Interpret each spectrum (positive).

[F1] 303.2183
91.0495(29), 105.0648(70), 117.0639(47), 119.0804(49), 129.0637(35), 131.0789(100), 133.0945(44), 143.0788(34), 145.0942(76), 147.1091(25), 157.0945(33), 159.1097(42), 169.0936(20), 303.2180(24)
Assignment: No formula scored well. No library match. Retention time: 564 s.

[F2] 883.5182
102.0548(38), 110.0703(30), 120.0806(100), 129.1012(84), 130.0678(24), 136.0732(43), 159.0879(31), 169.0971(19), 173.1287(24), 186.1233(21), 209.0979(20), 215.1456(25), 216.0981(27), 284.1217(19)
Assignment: Low-mass fragments fit 102.0548 C4H8NO2+. No formula scored well. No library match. Retention time: 429 s.

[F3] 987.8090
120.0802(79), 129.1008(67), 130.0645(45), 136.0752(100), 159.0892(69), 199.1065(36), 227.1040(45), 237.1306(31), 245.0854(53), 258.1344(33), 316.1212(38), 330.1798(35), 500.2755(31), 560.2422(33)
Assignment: Low-mass fragments fit 130.0645 C9H8N+. Commonly read as 130.0645 (indole methylene), though other structures fit. No formula scored well. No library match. Retention time: 433 s.

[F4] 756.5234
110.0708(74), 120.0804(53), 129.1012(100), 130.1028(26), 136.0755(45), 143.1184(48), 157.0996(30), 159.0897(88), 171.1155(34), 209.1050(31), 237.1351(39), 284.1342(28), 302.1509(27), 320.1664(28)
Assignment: Low-mass fragments fit 143.1184 C7H15N2O+. No formula scored well. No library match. Retention time: 440 s.

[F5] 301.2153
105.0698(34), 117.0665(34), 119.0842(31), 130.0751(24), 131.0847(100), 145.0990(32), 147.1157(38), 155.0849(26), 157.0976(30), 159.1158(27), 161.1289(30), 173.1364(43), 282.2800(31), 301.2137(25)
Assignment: Composition C20H29O2+; not identified further. Some main peaks are unassigned, so the spectrum may be mixed. Retention time: 537 s.

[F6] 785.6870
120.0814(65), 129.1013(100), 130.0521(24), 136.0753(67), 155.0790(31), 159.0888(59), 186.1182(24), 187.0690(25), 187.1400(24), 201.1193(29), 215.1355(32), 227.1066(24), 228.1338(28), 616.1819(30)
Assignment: No formula scored well. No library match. Retention time: 459 s.

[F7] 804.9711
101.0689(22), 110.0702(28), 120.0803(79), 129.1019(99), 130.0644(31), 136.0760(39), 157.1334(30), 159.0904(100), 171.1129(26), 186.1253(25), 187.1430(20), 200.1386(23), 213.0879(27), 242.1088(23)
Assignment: No formula scored well. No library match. Retention time: 423 s.

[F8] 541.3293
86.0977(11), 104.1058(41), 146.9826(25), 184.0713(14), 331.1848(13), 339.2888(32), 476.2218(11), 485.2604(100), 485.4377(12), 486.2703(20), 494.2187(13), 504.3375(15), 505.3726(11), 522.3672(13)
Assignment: Low-mass fragments fit 104.1058 C5H14NO+. Commonly read as 104.1058 (choline), though other structures fit. No formula scored well. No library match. Retention time: 544 s.

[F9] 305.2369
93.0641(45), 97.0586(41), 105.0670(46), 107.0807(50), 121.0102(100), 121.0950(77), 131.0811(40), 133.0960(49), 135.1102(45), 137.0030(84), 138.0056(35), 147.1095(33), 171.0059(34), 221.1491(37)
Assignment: No formula scored well. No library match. Retention time: 576 s.

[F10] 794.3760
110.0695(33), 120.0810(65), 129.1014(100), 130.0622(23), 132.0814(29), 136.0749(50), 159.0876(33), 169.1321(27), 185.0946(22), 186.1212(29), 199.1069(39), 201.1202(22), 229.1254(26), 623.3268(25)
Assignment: Low-mass fragments fit 132.0814 C9H10N+. No formula scored well. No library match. Retention time: 463 s.

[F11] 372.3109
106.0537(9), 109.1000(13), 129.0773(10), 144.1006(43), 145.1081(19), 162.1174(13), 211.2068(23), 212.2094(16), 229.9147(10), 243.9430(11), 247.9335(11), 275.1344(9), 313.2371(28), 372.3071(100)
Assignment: Composition C21H42NO4+; not identified further. Retention time: 502 s.

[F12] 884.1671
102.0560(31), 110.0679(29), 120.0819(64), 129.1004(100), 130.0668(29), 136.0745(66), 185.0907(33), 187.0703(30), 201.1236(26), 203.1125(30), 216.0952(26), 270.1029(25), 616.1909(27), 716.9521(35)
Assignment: Low-mass fragments fit 102.0560 C4H8NO2+. No formula scored well. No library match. Retention time: 461 s.

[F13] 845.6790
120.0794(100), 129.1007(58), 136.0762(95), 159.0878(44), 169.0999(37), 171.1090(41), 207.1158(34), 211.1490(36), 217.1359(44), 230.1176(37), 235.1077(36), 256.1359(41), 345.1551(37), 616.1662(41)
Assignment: Low-mass fragments fit 136.0762 C8H10NO+. Commonly read as 136.0762 (tyrosine immonium), though other structures fit. No formula scored well. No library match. Retention time: 464 s.

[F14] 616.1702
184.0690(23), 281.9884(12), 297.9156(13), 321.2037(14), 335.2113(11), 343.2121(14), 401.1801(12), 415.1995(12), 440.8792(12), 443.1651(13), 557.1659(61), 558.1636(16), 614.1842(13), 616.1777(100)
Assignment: No formula scored well. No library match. Retention time: 547 s.

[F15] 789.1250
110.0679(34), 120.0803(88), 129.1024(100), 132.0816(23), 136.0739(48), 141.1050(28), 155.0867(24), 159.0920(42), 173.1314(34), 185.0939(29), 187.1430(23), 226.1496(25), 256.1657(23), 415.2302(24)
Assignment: Low-mass fragments fit 132.0816 C9H10N+. No formula scored well. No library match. Retention time: 432 s.

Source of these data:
Species: Homo sapiens
Acquired on: maXis
Method: aqueous extract, maXis
Material: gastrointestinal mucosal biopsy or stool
Title: Human dataset
